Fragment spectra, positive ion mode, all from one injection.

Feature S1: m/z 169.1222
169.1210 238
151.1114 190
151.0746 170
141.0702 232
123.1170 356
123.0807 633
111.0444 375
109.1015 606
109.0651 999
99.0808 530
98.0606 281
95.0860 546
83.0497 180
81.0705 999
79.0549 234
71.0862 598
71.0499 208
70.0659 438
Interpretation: Precursor loses H2O to 151.1114, CH2O2 to 123.1170, C2H6O to 123.0807, C2H4O2 to 109.1015. By mass alone: 123.1170 C9H15+, 123.0807 C8H11O+, 111.0444 C6H7O2+, 109.1015 C8H13+, 109.0651 C7H9O+, 99.0808 C6H11O+, 98.0606 C5H8NO+, 95.0860 C7H11+, 83.0497 C5H7O+, 81.0705 C6H9+. No confident formula. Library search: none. RT = 10.3 min

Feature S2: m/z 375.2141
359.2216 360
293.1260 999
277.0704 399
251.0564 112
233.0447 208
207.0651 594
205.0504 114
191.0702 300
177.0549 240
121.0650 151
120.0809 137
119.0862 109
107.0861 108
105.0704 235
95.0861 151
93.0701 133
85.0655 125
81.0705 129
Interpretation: By mass alone: 121.0650 C8H9O+, 120.0809 C8H10N+, 119.0862 C9H11+, 107.0861 C8H11+, 105.0704 C8H9+, 95.0861 C7H11+, 93.0701 C7H9+, 81.0705 C6H9+. No confident formula. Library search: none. RT = 10.3 min

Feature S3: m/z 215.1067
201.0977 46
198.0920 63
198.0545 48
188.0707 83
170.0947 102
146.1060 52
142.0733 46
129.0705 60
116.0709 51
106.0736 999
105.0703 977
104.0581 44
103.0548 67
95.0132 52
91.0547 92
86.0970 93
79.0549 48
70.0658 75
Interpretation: By mass alone: 129.0705 C10H9+, 105.0703 C8H9+, 103.0548 C8H7+, 95.0132 C5H3O2+, 91.0547 C7H7+, 86.0970 C5H12N+. No confident formula. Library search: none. RT = 10.4 min

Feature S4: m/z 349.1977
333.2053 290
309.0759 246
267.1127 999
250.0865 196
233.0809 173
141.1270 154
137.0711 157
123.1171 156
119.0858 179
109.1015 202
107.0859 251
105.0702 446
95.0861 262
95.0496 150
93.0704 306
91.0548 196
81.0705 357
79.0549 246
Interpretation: By mass alone: 137.0711 C7H9N2O+, 123.1171 C9H15+, 119.0858 C9H11+, 109.1015 C8H13+, 107.0859 C8H11+, 105.0702 C8H9+, 95.0861 C7H11+, 95.0496 C6H7O+, 93.0704 C7H9+, 91.0548 C7H7+, 81.0705 C6H9+. Often a marker: 91.0548 (benzyl or tropylium); isomers are possible. No confident formula. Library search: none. RT = 10.5 min

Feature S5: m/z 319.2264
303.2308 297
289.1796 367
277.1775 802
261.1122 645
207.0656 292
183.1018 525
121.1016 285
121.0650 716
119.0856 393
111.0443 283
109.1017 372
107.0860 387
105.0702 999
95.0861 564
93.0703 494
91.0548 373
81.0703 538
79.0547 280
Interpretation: By mass alone: 121.1016 C9H13+, 121.0650 C8H9O+, 119.0856 C9H11+, 111.0443 C6H7O2+, 109.1017 C8H13+, 107.0860 C8H11+, 105.0702 C8H9+, 95.0861 C7H11+, 93.0703 C7H9+, 91.0548 C7H7+, 81.0703 C6H9+, 79.0547 C6H7+. Often a marker: 91.0548 (benzyl or tropylium); isomers are possible. No confident formula. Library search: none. RT = 10.6 min

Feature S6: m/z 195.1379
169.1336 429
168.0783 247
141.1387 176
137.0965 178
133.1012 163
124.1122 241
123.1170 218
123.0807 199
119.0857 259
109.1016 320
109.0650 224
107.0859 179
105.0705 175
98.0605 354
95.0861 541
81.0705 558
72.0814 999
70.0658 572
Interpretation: By mass alone: 141.1387 C8H17N2+, 137.0965 C9H13O+, 133.1012 C10H13+, 124.1122 C8H14N+, 123.1170 C9H15+, 123.0807 C8H11O+, 119.0857 C9H11+, 109.1016 C8H13+, 109.0650 C7H9O+, 107.0859 C8H11+, 105.0705 C8H9+, 95.0861 C7H11+, 81.0705 C6H9+. No confident formula. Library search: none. RT = 10.7 min

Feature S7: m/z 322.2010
306.2422 951
280.1963 295
193.1121 999
192.1101 950
191.1068 541 C12H15O2+
165.1177 453
164.1156 587
163.1119 572 C11H15O+
146.1048 455
145.1014 487 C11H13+
120.0890 460
119.0855 561 C9H11+
109.1016 395 C8H13+
105.0702 421 C8H9+
100.0397 505 C4H6NO2+
95.0860 650 C7H11+
86.0970 430 C5H12N+
81.0705 578 C6H9+
Interpretation: Ion formula C18H28NO4+; adduct and structure open. RT = 10.7 min

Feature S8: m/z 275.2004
275.2005 772 C18H27O2+ precursor
257.1901 122 C18H25O+ (H2O lost)
247.0753 221
233.0808 999
205.0853 110
191.0856 232
159.1167 112 C12H15+
147.1169 153 C11H15+
145.1011 149 C11H13+
133.1013 175 C10H13+
131.0857 120 C10H11+
119.0858 175 C9H11+
107.0858 105 C8H11+
105.0703 400 C8H9+
95.0860 163 C7H11+
93.0704 115 C7H9+
91.0548 158 C7H7+
81.0705 117 C6H9+
Interpretation: Ion formula C18H27O2+; adduct and structure open. RT = 10.8 min

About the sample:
Acquired on: Q Exactive
Extract: ethyl acetate
Medium: modified YMS agar
Run type: medium control
Data set: Streptomyces scabiei 87.22 MYMm/YMSm/OBA positive and negative ionization mode
Repository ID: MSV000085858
